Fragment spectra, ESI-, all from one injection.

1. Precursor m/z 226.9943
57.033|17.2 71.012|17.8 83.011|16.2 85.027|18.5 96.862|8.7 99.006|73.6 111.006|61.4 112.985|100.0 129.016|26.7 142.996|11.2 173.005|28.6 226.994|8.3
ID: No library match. Formula: undetermined. Precursor loses H3PO4 to 129.016. Collision energy 30.

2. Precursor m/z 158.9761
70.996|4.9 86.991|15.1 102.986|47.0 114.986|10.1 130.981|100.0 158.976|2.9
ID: Likely magnesium adduct ion: MgC3H3O6-. (p = 0.86). Collision energy 30.

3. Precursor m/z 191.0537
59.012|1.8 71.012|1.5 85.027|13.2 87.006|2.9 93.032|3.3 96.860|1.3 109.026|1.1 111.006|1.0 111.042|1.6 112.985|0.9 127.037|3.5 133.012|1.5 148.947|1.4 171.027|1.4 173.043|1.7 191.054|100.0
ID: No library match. Formula: undetermined. Precursor loses H2O to 173.043, CH2O2 + H2O to 127.037, C5H8O4 to 59.012. Collision energy 30.

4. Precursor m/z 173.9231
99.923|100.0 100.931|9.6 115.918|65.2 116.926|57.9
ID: Reads as metal adduct ion. (p = 0.86). Collision energy 30.

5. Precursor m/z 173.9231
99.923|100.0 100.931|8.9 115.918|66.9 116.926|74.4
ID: Reads as metal adduct ion. (p = 0.86). Collision energy 30.

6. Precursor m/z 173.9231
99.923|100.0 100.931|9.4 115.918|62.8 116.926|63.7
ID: Reads as metal adduct ion. (p = 0.86). Collision energy 30.

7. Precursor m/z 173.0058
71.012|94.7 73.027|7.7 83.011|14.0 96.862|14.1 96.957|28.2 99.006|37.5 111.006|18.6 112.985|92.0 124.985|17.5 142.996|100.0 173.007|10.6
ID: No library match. Formula: undetermined. Precursor loses CH2O to 142.996, C2H4O2 to 112.985, C2H2O3 to 99.006. Collision energy 30.

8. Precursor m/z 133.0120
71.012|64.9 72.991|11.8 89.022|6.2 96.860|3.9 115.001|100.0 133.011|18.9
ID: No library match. Formula: undetermined. Precursor loses H2O to 115.001, C2H4O2 to 72.991. Collision energy 30.

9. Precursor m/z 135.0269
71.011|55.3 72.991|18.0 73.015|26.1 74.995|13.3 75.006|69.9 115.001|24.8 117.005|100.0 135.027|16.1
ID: Likely salt cluster ion: C2H8O5Na-. (p = 0.95). Collision energy 30.

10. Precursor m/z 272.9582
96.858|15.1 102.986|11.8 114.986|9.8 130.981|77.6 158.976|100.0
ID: Reads as inorganic or metal-containing ion. (p = 0.80). Collision energy 30.

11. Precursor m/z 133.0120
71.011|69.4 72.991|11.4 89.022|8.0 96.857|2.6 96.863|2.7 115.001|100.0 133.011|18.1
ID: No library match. Formula: undetermined. Precursor loses H2O to 115.001, C2H4O2 to 72.991. Collision energy 30.

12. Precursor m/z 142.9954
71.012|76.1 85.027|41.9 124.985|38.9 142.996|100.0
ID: Ion formula probably C3H2F3O3-. (p = 0.72). Collision energy 30.
Assigned peaks: 71.012 CH2F3- | 124.985 C3F3O2- | 142.996 precursor

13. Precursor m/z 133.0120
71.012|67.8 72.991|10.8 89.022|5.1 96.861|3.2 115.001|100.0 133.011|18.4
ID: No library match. Formula: undetermined. Precursor loses H2O to 115.001, C2H4O2 to 72.991. Collision energy 30.

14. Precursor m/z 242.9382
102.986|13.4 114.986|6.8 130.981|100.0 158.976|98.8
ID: Reads as inorganic or metal-containing ion. (p = 0.80). Collision energy 30.

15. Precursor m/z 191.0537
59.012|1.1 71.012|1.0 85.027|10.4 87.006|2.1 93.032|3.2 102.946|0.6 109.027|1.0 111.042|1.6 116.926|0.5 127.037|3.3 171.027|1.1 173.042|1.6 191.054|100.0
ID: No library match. Formula: undetermined. Precursor loses H2O to 173.042, CH2O2 + H2O to 127.037, C5H8O4 to 59.012. Collision energy 30.

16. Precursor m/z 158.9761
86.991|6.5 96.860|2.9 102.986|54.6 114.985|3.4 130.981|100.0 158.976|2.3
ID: Reads as inorganic or metal-containing ion. (p = 0.80). Collision energy 30.
